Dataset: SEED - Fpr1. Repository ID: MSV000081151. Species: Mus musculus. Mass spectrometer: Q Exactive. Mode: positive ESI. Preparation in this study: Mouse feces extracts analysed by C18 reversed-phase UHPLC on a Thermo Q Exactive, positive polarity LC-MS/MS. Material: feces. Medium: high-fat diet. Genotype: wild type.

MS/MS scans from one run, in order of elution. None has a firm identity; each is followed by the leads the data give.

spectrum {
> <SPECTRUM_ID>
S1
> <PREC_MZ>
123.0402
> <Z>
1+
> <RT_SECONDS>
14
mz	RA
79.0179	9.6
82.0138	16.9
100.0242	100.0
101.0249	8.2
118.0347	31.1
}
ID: Probably not a sample metabolite as such: magnesium adduct ion, MgC4H7N2O+.

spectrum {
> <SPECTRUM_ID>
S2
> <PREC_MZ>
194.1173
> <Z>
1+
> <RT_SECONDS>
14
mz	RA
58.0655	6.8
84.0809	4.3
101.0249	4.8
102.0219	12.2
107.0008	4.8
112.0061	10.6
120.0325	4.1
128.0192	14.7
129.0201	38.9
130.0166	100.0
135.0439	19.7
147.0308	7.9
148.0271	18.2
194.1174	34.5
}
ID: Best ion formula, uncertain: C11H16NO2+. Much of the strong signal is not assigned to this ion.

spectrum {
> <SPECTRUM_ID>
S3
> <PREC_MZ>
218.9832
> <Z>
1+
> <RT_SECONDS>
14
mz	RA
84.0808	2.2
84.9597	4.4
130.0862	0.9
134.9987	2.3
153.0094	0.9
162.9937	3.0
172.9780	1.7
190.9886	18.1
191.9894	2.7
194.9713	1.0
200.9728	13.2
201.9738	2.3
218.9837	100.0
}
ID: Best ion formula, uncertain: C7H4N2NaO3S+. The call may need more than this one scan.
Peaks:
134.9987 C4H4N2NaS+ loss of C3O3
162.9937 C5H4N2NaOS+ loss of C2O2
190.9886 C6H4N2NaO2S+ loss of CO
218.9837 C7H4N2NaO3S+ (precursor)

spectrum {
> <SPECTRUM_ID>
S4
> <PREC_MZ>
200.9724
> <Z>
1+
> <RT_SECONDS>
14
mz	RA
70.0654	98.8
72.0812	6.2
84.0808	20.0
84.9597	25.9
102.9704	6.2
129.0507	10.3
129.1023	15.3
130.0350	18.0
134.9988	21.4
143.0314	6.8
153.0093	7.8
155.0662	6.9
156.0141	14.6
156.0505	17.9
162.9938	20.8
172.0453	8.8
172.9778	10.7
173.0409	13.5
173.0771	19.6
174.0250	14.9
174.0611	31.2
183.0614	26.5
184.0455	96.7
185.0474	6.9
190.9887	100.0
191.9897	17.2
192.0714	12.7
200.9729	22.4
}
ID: Probably not a sample metabolite as such: iron adduct ion, FeC5H7NO4+. A better scan would help confirm this.

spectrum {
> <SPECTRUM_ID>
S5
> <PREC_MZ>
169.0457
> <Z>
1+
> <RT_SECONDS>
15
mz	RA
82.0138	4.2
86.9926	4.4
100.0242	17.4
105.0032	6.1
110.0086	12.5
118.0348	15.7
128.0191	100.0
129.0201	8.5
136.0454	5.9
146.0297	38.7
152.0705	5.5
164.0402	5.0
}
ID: Probably not a sample metabolite as such: magnesium adduct ion, MgC5H9N2O3+.

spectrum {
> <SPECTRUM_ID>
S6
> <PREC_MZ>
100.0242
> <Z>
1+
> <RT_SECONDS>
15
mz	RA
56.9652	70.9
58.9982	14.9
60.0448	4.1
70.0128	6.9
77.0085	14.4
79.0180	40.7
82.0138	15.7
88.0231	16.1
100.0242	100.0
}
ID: Losses from the precursor: H2O to 82.0138.

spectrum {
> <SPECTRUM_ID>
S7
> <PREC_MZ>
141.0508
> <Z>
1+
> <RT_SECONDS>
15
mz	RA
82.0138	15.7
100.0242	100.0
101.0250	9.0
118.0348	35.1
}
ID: Probably not a sample metabolite as such: magnesium adduct ion, MgC4H9N2O2+.

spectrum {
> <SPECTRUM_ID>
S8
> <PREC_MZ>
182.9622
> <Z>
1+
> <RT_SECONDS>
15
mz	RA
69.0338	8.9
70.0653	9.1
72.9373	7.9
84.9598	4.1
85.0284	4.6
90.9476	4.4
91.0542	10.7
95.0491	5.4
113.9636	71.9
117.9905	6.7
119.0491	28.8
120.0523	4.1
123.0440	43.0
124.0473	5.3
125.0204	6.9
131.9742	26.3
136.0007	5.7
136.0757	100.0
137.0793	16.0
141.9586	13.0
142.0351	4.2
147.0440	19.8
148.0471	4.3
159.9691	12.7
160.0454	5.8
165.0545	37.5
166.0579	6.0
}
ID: Reads as inorganic or metal-containing ion. A better scan would help confirm this.
